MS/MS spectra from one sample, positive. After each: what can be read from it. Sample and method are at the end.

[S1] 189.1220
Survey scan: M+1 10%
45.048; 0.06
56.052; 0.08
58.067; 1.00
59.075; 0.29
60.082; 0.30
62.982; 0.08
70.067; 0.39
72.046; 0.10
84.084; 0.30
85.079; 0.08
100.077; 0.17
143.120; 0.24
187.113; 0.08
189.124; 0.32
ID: Mass differences fit CH2O2 to 143.120. Fragment formulas: 70.067 C4H8N+, 60.082 C3H10N+, 58.067 C3H8N+. Tentative composition C8H17N2O3+. Confidence 0.83. RT 338 s.

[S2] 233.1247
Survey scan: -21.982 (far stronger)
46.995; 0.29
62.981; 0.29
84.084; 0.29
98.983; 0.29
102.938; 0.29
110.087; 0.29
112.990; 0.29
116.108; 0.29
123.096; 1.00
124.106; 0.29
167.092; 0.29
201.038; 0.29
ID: Ion formula C11H18N2NaO2+; adduct and structure open. This ion alone may not settle the call. Some main peaks are unassigned, so the spectrum may be mixed. RT 334 s.

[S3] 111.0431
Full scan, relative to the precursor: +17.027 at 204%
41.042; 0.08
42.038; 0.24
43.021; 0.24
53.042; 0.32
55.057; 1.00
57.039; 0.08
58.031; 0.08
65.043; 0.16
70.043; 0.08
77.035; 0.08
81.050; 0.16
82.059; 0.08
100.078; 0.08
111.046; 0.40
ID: Tentative composition C6H7O2+. A better scan would help confirm this. Some main peaks are unassigned, so the spectrum may be mixed. RT 339 s.

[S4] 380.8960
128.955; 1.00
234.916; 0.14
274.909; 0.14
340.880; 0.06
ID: Likely inorganic or metal-containing ion. Confidence 0.80. RT 332 s.

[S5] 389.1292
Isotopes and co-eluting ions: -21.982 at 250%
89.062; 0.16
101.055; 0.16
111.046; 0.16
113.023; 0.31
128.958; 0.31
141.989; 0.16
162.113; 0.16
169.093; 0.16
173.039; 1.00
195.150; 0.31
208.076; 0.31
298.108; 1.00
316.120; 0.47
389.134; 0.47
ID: By mass alone: 111.046 C6H7O2+, 89.062 C4H9O2+. No confident formula. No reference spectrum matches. RT 335 s.

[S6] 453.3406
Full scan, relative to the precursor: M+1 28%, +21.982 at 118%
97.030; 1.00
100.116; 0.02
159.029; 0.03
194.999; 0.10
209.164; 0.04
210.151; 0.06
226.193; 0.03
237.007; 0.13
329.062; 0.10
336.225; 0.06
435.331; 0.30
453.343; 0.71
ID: Tentative composition C24H45N4O4+. The call may need more than this one scan. Confidence 0.72. RT 337 s.
Possible structures for C24H44N4O4 [M+H]+ (probability): O=C1CCCCC(=O)NCCCCCCNC(=O)CCCCC(=O)NCCCCCCN1 24%; none of these 76%

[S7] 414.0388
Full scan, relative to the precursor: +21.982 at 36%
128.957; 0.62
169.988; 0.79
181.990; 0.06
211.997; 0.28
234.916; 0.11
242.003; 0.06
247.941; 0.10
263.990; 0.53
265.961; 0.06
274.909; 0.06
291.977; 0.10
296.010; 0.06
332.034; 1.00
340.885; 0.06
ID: Ranked ion formulas (unconfirmed): C17H17ClNO7S+ 0.09. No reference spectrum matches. RT 332 s.

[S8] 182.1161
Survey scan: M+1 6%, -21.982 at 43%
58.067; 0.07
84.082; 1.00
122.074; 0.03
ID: Tentative composition C10H16NO2+. Confidence 0.79. RT 332 s.

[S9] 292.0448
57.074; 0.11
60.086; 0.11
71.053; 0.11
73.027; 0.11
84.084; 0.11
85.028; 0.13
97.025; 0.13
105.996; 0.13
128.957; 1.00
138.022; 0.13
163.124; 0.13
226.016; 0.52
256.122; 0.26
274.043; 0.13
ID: Tentative composition C8H15NNaO7S+. This ion alone may not settle the call. RT 333 s.

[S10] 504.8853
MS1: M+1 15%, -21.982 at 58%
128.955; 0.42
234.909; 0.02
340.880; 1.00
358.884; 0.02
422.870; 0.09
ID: Likely inorganic or metal-containing ion. Confidence 0.80. RT 331 s.

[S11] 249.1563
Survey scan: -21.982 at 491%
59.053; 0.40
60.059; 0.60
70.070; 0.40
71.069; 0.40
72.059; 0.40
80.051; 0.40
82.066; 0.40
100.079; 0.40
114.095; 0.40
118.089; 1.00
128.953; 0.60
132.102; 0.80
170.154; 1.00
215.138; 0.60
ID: No confident formula. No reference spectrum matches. RT 336 s.

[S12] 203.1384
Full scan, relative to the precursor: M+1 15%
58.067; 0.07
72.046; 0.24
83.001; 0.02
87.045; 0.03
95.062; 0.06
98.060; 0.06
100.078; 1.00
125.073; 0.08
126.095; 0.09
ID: Fragment formulas: 125.073 C6H9N2O+, 72.046 C3H6NO+, 58.067 C3H8N+. Ion formula C9H19N2O3+; adduct and structure open. Some main peaks are unassigned, so the spectrum may be mixed. RT 337 s.

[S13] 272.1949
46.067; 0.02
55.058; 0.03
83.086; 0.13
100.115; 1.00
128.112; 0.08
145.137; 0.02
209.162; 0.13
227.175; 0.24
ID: Mass differences fit CH3NO to 227.175. By mass alone: 83.086 C6H11+. No confident formula. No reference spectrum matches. RT 339 s.

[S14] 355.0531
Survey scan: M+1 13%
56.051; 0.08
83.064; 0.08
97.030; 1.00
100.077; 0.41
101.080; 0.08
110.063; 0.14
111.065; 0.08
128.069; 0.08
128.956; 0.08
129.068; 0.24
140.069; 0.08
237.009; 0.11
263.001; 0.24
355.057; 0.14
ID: By mass alone: 56.051 C3H6N+. No confident formula. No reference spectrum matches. RT 340 s.

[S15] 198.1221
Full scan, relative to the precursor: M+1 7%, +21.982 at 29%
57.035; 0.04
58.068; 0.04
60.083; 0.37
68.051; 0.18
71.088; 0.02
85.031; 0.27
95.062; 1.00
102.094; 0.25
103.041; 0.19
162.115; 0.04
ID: Tentative composition C9H16N3O2+. The call may need more than this one scan. Confidence 0.56. RT 337 s.
Possible structures for C9H15N3O2 [M+H]+ (probability): Hercynine, C[N+](C)(C)C(Cc1cnc[nH]1)C(=O)[O-] 42%; none of these 58%

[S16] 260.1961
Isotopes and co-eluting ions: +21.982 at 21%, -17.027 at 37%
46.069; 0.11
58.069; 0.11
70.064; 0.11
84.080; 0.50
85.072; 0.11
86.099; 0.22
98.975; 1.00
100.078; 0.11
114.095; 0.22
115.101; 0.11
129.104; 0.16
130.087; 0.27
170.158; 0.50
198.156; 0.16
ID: Tentative composition C12H26N3O3+. The call may need more than this one scan. Some main peaks are unassigned, so the spectrum may be mixed. RT 335 s.

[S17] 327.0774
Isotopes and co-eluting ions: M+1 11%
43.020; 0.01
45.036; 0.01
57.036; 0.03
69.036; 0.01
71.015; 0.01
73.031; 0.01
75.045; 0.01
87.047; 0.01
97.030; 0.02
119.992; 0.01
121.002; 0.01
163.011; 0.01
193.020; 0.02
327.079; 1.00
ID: By mass alone: 75.045 C3H7O2+. No confident formula. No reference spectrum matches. RT 337 s.

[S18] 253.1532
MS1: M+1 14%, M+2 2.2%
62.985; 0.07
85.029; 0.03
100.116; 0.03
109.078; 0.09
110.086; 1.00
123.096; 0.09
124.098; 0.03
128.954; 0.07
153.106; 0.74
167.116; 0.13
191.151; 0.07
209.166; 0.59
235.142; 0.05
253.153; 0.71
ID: Mass differences fit CO2 to 209.166. No confident formula. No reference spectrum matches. RT 333 s.

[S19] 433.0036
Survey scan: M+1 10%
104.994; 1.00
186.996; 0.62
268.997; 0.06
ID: Likely salt cluster ion: C10H15O10Na6+. Confidence 0.87. RT 329 s.

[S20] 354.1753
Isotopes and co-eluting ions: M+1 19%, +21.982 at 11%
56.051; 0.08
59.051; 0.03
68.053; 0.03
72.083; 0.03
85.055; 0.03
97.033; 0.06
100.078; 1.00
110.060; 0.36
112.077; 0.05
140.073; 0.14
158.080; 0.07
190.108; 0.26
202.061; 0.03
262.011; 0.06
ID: By mass alone: 100.078 C5H10NO+, 56.051 C3H6N+. No confident formula. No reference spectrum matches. RT 340 s.

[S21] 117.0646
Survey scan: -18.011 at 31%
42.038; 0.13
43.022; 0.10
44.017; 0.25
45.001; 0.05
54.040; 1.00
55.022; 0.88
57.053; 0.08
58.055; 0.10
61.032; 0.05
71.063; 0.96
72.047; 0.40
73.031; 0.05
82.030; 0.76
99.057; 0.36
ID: Main product ions: 99.057 C4H7N2O+, 82.030 C4H4NO+. Tentative composition C4H9N2O2+. Some main peaks are unassigned, so the spectrum may be mixed. RT 342 s.

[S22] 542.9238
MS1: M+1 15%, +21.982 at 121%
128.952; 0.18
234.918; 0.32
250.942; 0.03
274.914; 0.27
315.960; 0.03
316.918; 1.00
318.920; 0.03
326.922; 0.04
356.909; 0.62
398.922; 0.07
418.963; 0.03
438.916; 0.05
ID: Likely inorganic or metal-containing ion. Confidence 0.80. RT 331 s.

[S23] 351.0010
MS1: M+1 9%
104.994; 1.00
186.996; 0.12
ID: Likely salt cluster ion: C8H12O8Na5+. Confidence 0.93. RT 329 s.

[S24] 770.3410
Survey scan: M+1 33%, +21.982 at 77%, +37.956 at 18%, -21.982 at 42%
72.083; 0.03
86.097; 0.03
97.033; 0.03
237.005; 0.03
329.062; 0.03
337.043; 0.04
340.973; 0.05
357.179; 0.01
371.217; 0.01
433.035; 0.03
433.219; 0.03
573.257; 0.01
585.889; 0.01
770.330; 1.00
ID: By mass alone: 86.097 C5H12N+, 72.083 C4H10N+. No confident formula. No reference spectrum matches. RT 339 s.

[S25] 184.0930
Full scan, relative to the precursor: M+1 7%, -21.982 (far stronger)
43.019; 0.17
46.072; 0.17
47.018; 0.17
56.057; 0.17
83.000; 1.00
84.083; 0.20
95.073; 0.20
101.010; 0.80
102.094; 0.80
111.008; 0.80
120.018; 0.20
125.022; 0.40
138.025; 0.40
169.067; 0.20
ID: Mass differences fit C3H9N to 125.022. By mass alone: 84.083 C5H10N+. No confident formula. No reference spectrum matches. RT 334 s.

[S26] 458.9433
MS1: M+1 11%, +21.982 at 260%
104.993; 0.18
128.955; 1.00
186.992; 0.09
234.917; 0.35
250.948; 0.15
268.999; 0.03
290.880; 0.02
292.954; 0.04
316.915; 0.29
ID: Likely inorganic or metal-containing ion. Confidence 0.80. RT 329 s.

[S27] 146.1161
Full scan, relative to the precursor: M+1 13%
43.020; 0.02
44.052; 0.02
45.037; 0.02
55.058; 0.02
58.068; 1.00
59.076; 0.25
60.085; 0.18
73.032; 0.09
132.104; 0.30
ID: Tentative composition C7H16NO2+. Some main peaks are unassigned, so the spectrum may be mixed. RT 332 s.

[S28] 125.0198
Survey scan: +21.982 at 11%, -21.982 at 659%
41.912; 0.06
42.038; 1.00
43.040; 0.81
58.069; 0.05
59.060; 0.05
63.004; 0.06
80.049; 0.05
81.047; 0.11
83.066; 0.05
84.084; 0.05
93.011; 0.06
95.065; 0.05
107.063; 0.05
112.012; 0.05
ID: Tentative composition C4H6NaO3+. This ion alone may not settle the call. Some main peaks are unassigned, so the spectrum may be mixed. RT 334 s.

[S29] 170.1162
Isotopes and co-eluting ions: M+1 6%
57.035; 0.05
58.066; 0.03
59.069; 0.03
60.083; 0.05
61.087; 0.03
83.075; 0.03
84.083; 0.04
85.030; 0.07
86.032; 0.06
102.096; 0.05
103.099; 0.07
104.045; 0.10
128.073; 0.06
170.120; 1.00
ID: Tentative composition C9H16NO2+. RT 335 s.

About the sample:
Organism or sample type: Haliotis discus hannai
Instrument: ABI Sciex 5600 TripleTOF
Study design: Juvenile Pacific abalone were acclimated at 10 °C or 30 °C for 62 days, then exposed to acute 31 °C heat stress. Hepatopancreas metabolomes were compared before and after heat exposure to study metabolic adaptation to heat.
Method: positive ion mode, HILIC
Acclimation: 30 °C for 62 days
Treatment: 31 °C acute heat for 3 hours
Material: hepatopancreas
Run details: heat exposure: group H exposure to 31°C for 3hours
Study: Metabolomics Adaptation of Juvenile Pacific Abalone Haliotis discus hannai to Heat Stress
